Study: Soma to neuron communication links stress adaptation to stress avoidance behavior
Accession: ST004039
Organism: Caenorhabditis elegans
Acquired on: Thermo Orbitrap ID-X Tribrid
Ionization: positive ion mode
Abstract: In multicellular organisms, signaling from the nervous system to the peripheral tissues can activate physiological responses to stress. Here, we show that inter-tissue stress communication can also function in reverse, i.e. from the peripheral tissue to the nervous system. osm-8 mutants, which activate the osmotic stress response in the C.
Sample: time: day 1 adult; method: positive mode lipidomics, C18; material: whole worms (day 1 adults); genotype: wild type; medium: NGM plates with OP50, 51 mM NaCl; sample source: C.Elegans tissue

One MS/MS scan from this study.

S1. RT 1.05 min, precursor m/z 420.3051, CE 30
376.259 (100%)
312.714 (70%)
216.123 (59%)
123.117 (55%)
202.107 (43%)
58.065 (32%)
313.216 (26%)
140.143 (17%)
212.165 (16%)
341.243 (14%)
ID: By mass alone: 140.143 C9H18N+, 123.117 C9H15+, 58.065 C3H8N+. The spectrum may be mixed.
